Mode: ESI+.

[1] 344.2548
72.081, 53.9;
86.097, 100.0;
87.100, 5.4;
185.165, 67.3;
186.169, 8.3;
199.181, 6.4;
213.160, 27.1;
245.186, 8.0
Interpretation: [M+H]+ of C17H33N3O4; a weak lead is Val-Leu-Ile, CCC(C)C(NC(=O)C(CC(C)C)NC(=O)C(N)C(C)C)C(=O)O or something close to it. Confidence 0.52. Elutes at 2.4 min.
Annotated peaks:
- 245.186 = C12H25N2O3+ (C5H9NO lost)
- 213.160 = C11H21N2O2+
- 199.181 = C11H23N2O+
- 185.165 = C10H21N2O+
- 86.097 = C5H12N+
- 72.081 = C4H10N+
Chance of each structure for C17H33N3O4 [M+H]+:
- Val-Ile-Ile, CCC(C)C(NC(=O)C(NC(=O)C(N)C(C)C)C(C)CC)C(=O)O: 0.06
- Val-Ile-Leu, CCC(C)C(NC(=O)C(N)C(C)C)C(=O)NC(CC(C)C)C(=O)O: 0.04
- Val-Leu-Ile, CCC(C)C(NC(=O)C(CC(C)C)NC(=O)C(N)C(C)C)C(=O)O: 0.03
- not listed: 0.87

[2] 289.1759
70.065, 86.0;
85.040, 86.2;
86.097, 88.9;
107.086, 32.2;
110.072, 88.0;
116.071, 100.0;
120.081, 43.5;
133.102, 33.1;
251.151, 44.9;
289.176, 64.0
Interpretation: Best ion formula, uncertain: C13H25N2O5+. The call may need more than this one scan. Confidence 0.72. Elutes at 2.4 min.
Annotated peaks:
- 289.176 = precursor
- 133.102 = C10H13+
- 120.081 = C8H10N+
- 116.071 = C5H10NO2+
- 107.086 = C8H11+
- 86.097 = C5H12N+
- 85.040 = C3H5N2O+
- 70.065 = C4H8N+

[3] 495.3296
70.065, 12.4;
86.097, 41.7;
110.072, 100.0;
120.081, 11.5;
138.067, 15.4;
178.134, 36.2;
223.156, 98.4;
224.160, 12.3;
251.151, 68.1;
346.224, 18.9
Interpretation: Likely formula C24H42N6O5 ([M+H]+, ion C24H43N6O5+). Confidence 0.85. Elutes at 2.4 min.
Annotated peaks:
- 346.224 = C18H28N5O2+
- 251.151 = C12H19N4O2+
- 223.156 = C11H19N4O+
- 178.134 = C10H16N3+
- 138.067 = C6H8N3O+
- 120.081 = C8H10N+
- 110.072 = C5H8N3+
- 86.097 = C5H12N+
- 70.065 = C4H8N+

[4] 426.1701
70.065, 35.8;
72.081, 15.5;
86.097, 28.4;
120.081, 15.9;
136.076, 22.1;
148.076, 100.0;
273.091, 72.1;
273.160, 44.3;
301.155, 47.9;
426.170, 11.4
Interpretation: Tentative formulas, best first: C19H28N3O6S+, score 0.70. If right, neutral C19H27N3O6S, [M+H]+. Under C19H28N3O6S+: main product ions: 301.155 C17H21N2O3+, 273.160 C16H21N2O2+, 273.091 C11H17N2O4S+, 148.076 C9H10NO+, 136.076 C8H10NO+, 120.081 C8H10N+, 86.097 C5H12N+, 72.081 C4H10N+, 70.065 C4H8N+. Elutes at 2.4 min.

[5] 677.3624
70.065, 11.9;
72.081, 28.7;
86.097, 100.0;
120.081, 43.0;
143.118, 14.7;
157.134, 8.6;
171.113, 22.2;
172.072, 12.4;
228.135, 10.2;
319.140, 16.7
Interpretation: By mass alone: 172.072 C6H10N3O3+, 157.134 C8H17N2O+, 143.118 C7H15N2O+, 120.081 C8H10N+, 86.097 C5H12N+, 72.081 C4H10N+, 70.065 C4H8N+. Possible markers: 120.081 (phenylalanine immonium), 86.097 (leucine or isoleucine immonium). Elutes at 2.4 min.

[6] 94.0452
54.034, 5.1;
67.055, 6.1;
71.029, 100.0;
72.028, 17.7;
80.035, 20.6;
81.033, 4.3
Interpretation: Unassigned. Elutes at 2.4 min.

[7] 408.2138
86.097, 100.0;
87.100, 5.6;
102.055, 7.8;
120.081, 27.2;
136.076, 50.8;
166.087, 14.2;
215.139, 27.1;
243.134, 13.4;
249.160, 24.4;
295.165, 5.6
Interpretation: Likely formula C20H29N3O6 ([M+H]+, ion C20H30N3O6+). Confidence 0.98. Elutes at 2.5 min.
Annotated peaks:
- 295.165 = C15H23N2O4+
- 249.160 = C14H21N2O2+
- 243.134 = C11H19N2O4+
- 215.139 = C10H19N2O3+
- 166.087 = C9H12NO2+
- 136.076 = C8H10NO+
- 120.081 = C8H10N+
- 102.055 = C4H8NO2+
- 86.097 = C5H12N+
Chance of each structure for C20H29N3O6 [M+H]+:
- Glu-Leu-Phe, CC(C)CC(NC(=O)C(N)CCC(=O)O)C(=O)NC(Cc1ccccc1)C(=O)O: 0.08
- Glu-Ile-Phe, CCC(C)C(NC(=O)C(N)CCC(=O)O)C(=O)NC(Cc1ccccc1)C(=O)O: 0.03
- not listed: 0.89

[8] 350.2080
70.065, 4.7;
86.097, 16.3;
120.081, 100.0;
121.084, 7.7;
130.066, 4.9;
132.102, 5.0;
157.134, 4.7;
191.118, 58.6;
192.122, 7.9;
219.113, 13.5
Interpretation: [M+H]+ of C18H27N3O4; a weak lead is Ala-Phe-Ile, CCC(C)C(NC(=O)C(Cc1ccccc1)NC(=O)C(C)N)C(=O)O or something close to it. Confidence 0.51. Elutes at 2.5 min.
Annotated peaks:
- 219.113 = C12H15N2O2+
- 191.118 = C11H15N2O+
- 157.134 = C8H17N2O+
- 132.102 = C6H14NO2+
- 130.066 = C9H8N+
- 120.081 = C8H10N+
- 86.097 = C5H12N+
- 70.065 = C4H8N+
Chance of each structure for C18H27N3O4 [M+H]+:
- Ala-Phe-Leu, CC(C)CC(NC(=O)C(Cc1ccccc1)NC(=O)C(C)N)C(=O)O: 0.16
- Ala-Phe-Ile, CCC(C)C(NC(=O)C(Cc1ccccc1)NC(=O)C(C)N)C(=O)O: 0.12
- not listed: 0.72

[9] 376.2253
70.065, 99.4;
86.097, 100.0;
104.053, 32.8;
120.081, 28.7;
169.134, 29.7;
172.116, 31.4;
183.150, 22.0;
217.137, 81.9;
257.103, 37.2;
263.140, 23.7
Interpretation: Likely formula C20H29N3O4 ([M+H]+, ion C20H30N3O4+). Confidence 0.74. Elutes at 2.5 min.
Annotated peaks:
- 263.140 = C14H19N2O3+
- 183.150 = C10H19N2O+
- 169.134 = C9H17N2O+
- 120.081 = C8H10N+
- 86.097 = C5H12N+
- 70.065 = C4H8N+

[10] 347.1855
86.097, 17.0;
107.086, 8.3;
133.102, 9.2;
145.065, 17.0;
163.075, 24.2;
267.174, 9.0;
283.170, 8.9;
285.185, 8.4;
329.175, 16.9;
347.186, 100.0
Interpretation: Mass differences fit H2O to 329.175, CH2O2 + H2O to 283.170. By mass alone: 133.102 C10H13+, 107.086 C8H11+, 86.097 C5H12N+. Possible markers: 86.097 (leucine or isoleucine immonium). Elutes at 2.5 min.

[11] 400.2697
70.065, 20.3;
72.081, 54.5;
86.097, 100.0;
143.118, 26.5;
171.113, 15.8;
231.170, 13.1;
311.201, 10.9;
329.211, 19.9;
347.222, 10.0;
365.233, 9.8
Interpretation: By mass alone: 143.118 C7H15N2O+, 86.097 C5H12N+, 72.081 C4H10N+, 70.065 C4H8N+. Possible markers: 86.097 (leucine or isoleucine immonium), 70.065 (proline immonium). Elutes at 2.5 min.

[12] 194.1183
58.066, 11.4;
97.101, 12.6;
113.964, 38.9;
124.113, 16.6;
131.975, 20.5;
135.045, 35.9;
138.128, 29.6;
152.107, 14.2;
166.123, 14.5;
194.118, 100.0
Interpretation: Likely formula C11H15NO2 ([M+H]+, ion C11H16NO2+). This scan alone may not settle the call. Confidence 0.71. Elutes at 2.5 min.
Annotated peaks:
- 194.118 = precursor
- 166.123 = C10H16NO+ (CO lost)
- 152.107 = C9H14NO+ (C2H2O lost)
- 138.128 = C9H16N+ (C2O2 lost)
- 135.045 = C8H7O2+ (C3H9N lost)
- 124.113 = C8H14N+ (C3H2O2 lost)
- 97.101 = C7H13+ (C4H3NO2 lost)
- 58.066 = C3H8N+

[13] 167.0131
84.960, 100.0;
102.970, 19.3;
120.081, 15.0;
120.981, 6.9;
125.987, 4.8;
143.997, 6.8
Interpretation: Probably not a sample metabolite as such: calcium adduct ion, CaC5H7N2O2+. Confidence 0.86. Elutes at 2.5 min.

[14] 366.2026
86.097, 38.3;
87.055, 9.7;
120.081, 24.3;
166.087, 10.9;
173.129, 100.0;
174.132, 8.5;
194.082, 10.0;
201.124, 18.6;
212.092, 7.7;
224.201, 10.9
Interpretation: [M+H]+ of C18H27N3O5; a weak lead is Ser-Leu-Phe, CC(C)CC(NC(=O)C(N)CO)C(=O)NC(Cc1ccccc1)C(=O)O or something close to it. Class: Polypeptides. Confidence 0.52. Elutes at 2.5 min.
Annotated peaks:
- 224.201 = C14H26NO+
- 212.092 = C10H14NO4+
- 201.124 = C9H17N2O3+
- 194.082 = C10H12NO3+
- 173.129 = C8H17N2O2+
- 166.087 = C9H12NO2+
- 120.081 = C8H10N+
- 87.055 = C3H7N2O+
- 86.097 = C5H12N+
Chance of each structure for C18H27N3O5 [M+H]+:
- Ser-Leu-Phe, CC(C)CC(NC(=O)C(N)CO)C(=O)NC(Cc1ccccc1)C(=O)O: 0.26
- Ser-Ile-Phe, CCC(C)C(NC(=O)C(N)CO)C(=O)NC(Cc1ccccc1)C(=O)O: 0.07
- not listed: 0.67

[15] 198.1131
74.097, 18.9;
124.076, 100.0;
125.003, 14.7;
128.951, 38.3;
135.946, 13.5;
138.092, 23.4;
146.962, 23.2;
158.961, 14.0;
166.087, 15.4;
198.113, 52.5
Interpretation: Likely formula C10H15NO3 ([M+H]+, ion C10H16NO3+). Confidence 0.75. Elutes at 2.5 min.
Annotated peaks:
- 198.113 = precursor
- 166.087 = C9H12NO2+ (CH4O lost)
- 138.092 = C8H12NO+ (C2H4O2 lost)
- 124.076 = C7H10NO+ (C3H6O2 lost)
- 74.097 = C4H12N+
Chance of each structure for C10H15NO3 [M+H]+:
- 2-Carbomethoxytropinone, COC(=O)C1C(=O)CC2CCC1N2C: 0.08
- (4-ethyl-1-methyl-5-oxo-2H-pyrrol-2-yl) propanoate, CCC(=O)OC1C=C(CC)C(=O)N1C: 0.03
- not listed: 0.89

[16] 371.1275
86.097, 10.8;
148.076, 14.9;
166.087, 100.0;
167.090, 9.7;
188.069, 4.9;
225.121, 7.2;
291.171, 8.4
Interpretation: By mass alone: 86.097 C5H12N+. Tentative formulas, best first: C16H23N2O6S+, score 0.47. Elutes at 2.5 min.

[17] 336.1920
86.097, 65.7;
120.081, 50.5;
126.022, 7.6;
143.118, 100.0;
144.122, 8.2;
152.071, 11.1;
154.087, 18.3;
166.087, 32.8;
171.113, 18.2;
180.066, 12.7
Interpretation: [M+H]+ of C17H25N3O4; a weak lead is Gly-Leu-Phe, CC(C)CC(NC(=O)CN)C(=O)NC(Cc1ccccc1)C(=O)O or something close to it. Confidence 0.51. Elutes at 2.5 min.
Annotated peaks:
- 180.066 = C9H10NO3+
- 171.113 = C8H15N2O2+
- 166.087 = C9H12NO2+
- 154.087 = C8H12NO2+
- 152.071 = C8H10NO2+
- 143.118 = C7H15N2O+
- 120.081 = C8H10N+
- 86.097 = C5H12N+
Chance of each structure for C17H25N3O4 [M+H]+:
- Gly-Leu-Phe, CC(C)CC(NC(=O)CN)C(=O)NC(Cc1ccccc1)C(=O)O: 0.12
- Gly-Ile-Phe, CCC(C)C(NC(=O)CN)C(=O)NC(Cc1ccccc1)C(=O)O: 0.04
- not listed: 0.84

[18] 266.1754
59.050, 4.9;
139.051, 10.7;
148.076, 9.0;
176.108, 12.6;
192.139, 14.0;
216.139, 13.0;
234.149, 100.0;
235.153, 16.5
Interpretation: Likely formula C15H23NO3 ([M+H]+, ion C15H24NO3+). Confidence 0.84. Elutes at 2.5 min.
Annotated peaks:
- 234.149 = C14H20NO2+ (CH4O lost)
- 216.139 = C14H18NO+ (CH6O2 lost)
- 192.139 = C12H18NO+ (C3H6O2 lost)
- 176.108 = C11H14NO+ (C4H10O2 lost)
- 148.076 = C9H10NO+
- 59.050 = C3H7O+

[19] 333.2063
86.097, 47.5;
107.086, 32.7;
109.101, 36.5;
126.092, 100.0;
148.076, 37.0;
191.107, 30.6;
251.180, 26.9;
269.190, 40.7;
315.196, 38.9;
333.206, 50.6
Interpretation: Mass differences fit H2O to 315.196, CH2O2 + H2O to 269.190. By mass alone: 126.092 C7H12NO+, 109.101 C8H13+, 107.086 C8H11+, 86.097 C5H12N+. Possible markers: 86.097 (leucine or isoleucine immonium). Elutes at 2.6 min.

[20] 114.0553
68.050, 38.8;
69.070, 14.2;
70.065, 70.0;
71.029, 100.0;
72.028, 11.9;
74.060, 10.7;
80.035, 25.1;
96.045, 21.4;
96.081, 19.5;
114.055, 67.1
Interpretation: The ion is C5H8NO2+. May be an in-source fragment. Elutes at 2.6 min.

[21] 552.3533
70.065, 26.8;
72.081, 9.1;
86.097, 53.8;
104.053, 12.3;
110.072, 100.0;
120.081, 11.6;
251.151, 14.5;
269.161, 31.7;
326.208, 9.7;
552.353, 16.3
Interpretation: Best ion formula, uncertain: C26H46N7O6+. Confidence 0.69. Elutes at 2.6 min.
Annotated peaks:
- 552.353 = precursor
- 326.208 = C16H28N3O4+
- 269.161 = C12H21N4O3+
- 120.081 = C8H10N+
- 110.072 = C5H8N3+
- 86.097 = C5H12N+
- 72.081 = C4H10N+
- 70.065 = C4H8N+

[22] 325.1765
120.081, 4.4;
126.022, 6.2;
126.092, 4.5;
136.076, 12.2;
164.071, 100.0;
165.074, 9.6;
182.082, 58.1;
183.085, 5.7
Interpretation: Best ion formula, uncertain: C16H25N2O5+. The call may need more than this one scan. Confidence 0.68. Elutes at 2.6 min.
Annotated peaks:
- 182.082 = C9H12NO3+
- 164.071 = C9H10NO2+
- 136.076 = C8H10NO+
- 126.092 = C7H12NO+
- 120.081 = C8H10N+

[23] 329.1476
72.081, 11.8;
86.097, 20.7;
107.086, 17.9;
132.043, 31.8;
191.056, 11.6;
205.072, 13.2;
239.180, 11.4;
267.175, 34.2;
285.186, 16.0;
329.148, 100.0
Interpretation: By mass alone: 107.086 C8H11+, 86.097 C5H12N+, 72.081 C4H10N+. Possible markers: 86.097 (leucine or isoleucine immonium). Elutes at 2.6 min.

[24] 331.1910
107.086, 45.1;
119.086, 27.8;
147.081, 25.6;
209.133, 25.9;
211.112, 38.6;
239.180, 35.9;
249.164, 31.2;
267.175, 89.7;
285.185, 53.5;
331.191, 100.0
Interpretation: Mass differences fit CH2O2 to 285.185, CH2O2 + H2O to 267.175. By mass alone: 119.086 C9H11+, 107.086 C8H11+. Elutes at 2.6 min.

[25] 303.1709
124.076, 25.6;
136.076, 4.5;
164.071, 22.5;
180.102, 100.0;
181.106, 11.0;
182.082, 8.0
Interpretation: Best ion formula, uncertain: C17H23N2O3+. Confidence 0.53. Elutes at 2.6 min.
Annotated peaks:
- 182.082 = C9H12NO3+
- 180.102 = C10H14NO2+
- 164.071 = C9H10NO2+
- 136.076 = C8H10NO+
- 124.076 = C7H10NO+

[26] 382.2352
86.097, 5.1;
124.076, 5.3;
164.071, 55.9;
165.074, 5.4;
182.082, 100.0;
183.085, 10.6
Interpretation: By mass alone: 124.076 C7H10NO+, 86.097 C5H12N+. Elutes at 2.6 min.

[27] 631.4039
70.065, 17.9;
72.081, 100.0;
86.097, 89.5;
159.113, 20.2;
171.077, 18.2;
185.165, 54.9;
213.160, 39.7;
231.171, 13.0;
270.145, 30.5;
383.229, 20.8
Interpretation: [M+H]+ of C29H54N6O9; a weak lead is CC(C)CC(N)C(=O)NC(C(=O)NC(C(=O)NC(C(=O)NC(CO)C(=O)NC(CC(C)C)C(=O)O)C(C)C)C(C)O)C(C)C or something close to it. Confidence 0.51. Elutes at 2.6 min.
Annotated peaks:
- 270.145 = C12H20N3O4+
- 231.171 = C11H23N2O3+
- 213.160 = C11H21N2O2+
- 185.165 = C10H21N2O+
- 171.077 = C7H11N2O3+
- 159.113 = C7H15N2O2+
- 86.097 = C5H12N+
- 72.081 = C4H10N+
- 70.065 = C4H8N+

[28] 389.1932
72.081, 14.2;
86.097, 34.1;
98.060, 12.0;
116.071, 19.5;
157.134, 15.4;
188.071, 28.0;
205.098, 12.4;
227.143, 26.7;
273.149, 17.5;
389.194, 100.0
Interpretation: By mass alone: 157.134 C8H17N2O+, 116.071 C5H10NO2+, 98.060 C5H8NO+, 86.097 C5H12N+, 72.081 C4H10N+. Possible markers: 86.097 (leucine or isoleucine immonium). Tentative formulas, best first: C18H25N6O4+, score 0.46; C18H33N2O3S2+, score 0.24. Elutes at 2.7 min.

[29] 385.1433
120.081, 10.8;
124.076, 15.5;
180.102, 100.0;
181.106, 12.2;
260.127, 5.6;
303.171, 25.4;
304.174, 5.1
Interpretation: Tentative formulas, best first: C17H25N2O6S+, score 0.70. If right, neutral C17H24N2O6S, [M+H]+. Under C17H25N2O6S+: assigned ions: 303.171 C17H23N2O3+, 180.102 C10H14NO2+, 124.076 C7H10NO+, 120.081 C8H10N+. Elutes at 2.7 min.

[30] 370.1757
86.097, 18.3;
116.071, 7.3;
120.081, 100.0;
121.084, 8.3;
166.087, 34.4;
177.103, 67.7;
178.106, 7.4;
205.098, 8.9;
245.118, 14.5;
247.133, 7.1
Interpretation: [M+H]+ of C20H23N3O4; a weak lead is Gly-Phe-Phe, NCC(=O)NC(Cc1ccccc1)C(=O)NC(Cc1ccccc1)C(=O)O or something close to it. Confidence 0.65. Elutes at 2.7 min.
Annotated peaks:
- 247.133 = C15H19O3+
- 245.118 = C15H17O3+
- 205.098 = C11H13N2O2+
- 177.103 = C10H13N2O+
- 166.087 = C9H12NO2+
- 120.081 = C8H10N+
- 116.071 = C5H10NO2+
- 86.097 = C5H12N+
Chance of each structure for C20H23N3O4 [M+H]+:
- Gly-Phe-Phe, NCC(=O)NC(Cc1ccccc1)C(=O)NC(Cc1ccccc1)C(=O)O: 0.65
- Phe-Gly-Phe, NC(Cc1ccccc1)C(=O)NCC(=O)NC(Cc1ccccc1)C(=O)O: 0.05
- not listed: 0.30

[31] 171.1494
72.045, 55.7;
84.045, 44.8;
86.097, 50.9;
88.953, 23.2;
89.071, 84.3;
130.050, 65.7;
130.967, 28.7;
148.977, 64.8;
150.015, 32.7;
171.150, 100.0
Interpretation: Best ion formula, uncertain: C9H19N2O+. Elutes at 2.7 min.

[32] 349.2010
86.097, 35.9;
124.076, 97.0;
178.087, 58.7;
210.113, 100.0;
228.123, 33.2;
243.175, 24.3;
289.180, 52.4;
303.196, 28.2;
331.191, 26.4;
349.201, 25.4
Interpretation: Mass differences fit H2O to 331.191, CH2O2 to 303.196, C2H4O2 to 289.180. By mass alone: 124.076 C7H10NO+, 86.097 C5H12N+. Possible markers: 86.097 (leucine or isoleucine immonium). Elutes at 2.7 min.

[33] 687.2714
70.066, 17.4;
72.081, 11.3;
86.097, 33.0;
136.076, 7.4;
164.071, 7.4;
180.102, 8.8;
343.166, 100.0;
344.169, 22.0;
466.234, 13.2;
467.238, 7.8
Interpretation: By mass alone: 136.076 C8H10NO+, 86.097 C5H12N+, 72.081 C4H10N+, 70.066 C4H8N+. Possible markers: 86.097 (leucine or isoleucine immonium), 70.066 (proline immonium). Elutes at 2.7 min.

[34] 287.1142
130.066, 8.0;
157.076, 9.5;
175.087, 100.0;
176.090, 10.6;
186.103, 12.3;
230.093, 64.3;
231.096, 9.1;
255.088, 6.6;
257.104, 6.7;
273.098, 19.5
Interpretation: Best ion formula, uncertain: C14H15N4O3+. Confidence 0.88. Elutes at 2.7 min.
Annotated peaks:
- 273.098 = C13H13N4O3+ (CH2 lost)
- 257.104 = C13H13N4O2+ (CH2O lost)
- 255.088 = C13H11N4O2+ (CH4O lost)
- 230.093 = C12H12N3O2+ (C2H3NO lost)
- 186.103 = C11H12N3+
- 175.087 = C10H11N2O+
- 157.076 = C10H9N2+
- 130.066 = C9H8N+

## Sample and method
Organism: Mus musculus
Acquired on: Q-Exactive
This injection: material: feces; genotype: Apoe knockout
Dataset: ApoEKO IHC mousegut
